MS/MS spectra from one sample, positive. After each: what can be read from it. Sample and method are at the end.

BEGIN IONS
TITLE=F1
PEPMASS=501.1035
109.023 10
153.043 9
181.000 9
193.132 15
199.021 25
213.054 10 C13H9O3+
229.086 9 C14H13O3+
288.866 9
291.111 22
304.025 9
307.117 9
309.208 12
309.800 10
325.068 78
325.106 14
325.206 12
326.088 100
327.098 40 C20H16NaO3+
328.080 33
329.067 9
350.875 9
366.094 9
369.159 9
419.879 13
430.059 11
458.919 11
499.211 10
501.100 43 C22H22NaO12+ precursor
END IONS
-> Ion formula probably C22H22NaO12+. A better scan would help confirm this. Estimated probability 0.64. Elutes at 171 s.

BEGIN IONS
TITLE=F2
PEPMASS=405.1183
85.025 5
136.999 8
139.105 7
149.059 5 C9H9O2+
151.037 16 C8H7O3+
152.046 6
163.075 5 C10H11O2+
164.985 7
199.020 4
224.180 4
227.006 5
229.086 100 C14H13O3+
230.090 7
231.093 6
263.061 4
272.942 6
301.169 8
304.031 6
342.031 5
350.952 8
352.119 6
354.177 4
360.873 5
361.157 7
375.685 5
377.013 8
380.057 7
402.287 8
END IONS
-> Ion formula probably C20H21O9+. Estimated probability 0.58. Elutes at 180 s.
Chance of each structure for C20H20O9 [M+H]+: 0.35 Resveratrol-3-O-glucuronide, O=C(O)C1OC(Oc2cc(O)cc(C=Cc3ccc(O)cc3)c2)C(O)C(O)C1O; 0.05 Resveratrol 4'-O-glucuronide, O=C(O)C1OC(Oc2ccc(C=Cc3cc(O)cc(O)c3)cc2)C(O)C(O)C1O; 0.60 none of these

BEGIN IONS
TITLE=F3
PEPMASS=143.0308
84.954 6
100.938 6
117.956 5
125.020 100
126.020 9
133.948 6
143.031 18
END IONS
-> Mass differences fit H2O to 125.020. Ranked ion formulas (unconfirmed): C4H6F3O2+ 0.97. Top candidate: [M+H]+ of C4H5F3O2. Elutes at 42 s.

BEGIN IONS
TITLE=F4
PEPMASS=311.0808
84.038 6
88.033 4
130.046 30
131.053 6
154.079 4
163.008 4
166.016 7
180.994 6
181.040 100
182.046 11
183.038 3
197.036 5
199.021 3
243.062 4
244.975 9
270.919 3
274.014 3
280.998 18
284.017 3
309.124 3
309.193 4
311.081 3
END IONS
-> Ranked ion formulas (unconfirmed): C12H15N4O4S+ 0.15. Elutes at 138 s.

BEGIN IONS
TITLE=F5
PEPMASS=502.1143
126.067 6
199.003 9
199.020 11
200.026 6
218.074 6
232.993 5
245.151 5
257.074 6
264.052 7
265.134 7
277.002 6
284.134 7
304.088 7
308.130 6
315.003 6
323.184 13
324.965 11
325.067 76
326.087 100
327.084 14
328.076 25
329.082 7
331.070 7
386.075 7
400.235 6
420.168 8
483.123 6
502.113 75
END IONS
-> [M+H]+ of C24H21ClFN3O6; best candidate, uncertain: Cc1n2c(c[n+]1C1OC(C(=O)[O-])C(O)C(O)C1O)CN=C(c1ccccc1F)c1cc(Cl)ccc1-2. A better scan would help confirm this. Estimated probability 0.62. Elutes at 172 s.
Chance of each structure for C24H21ClFN3O6 [M+H]+: 0.62 Cc1n2c(c[n+]1C1OC(C(=O)[O-])C(O)C(O)C1O)CN=C(c1ccccc1F)c1cc(Cl)ccc1-2; 0.38 none of these

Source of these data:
Organism or sample type: Homo sapiens
MS platform: maXis
Study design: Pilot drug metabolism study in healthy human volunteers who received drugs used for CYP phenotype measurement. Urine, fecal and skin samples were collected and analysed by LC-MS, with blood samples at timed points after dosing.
Clinical group: healthy
Material: urine
Title: DrugMetabolism
Keywords: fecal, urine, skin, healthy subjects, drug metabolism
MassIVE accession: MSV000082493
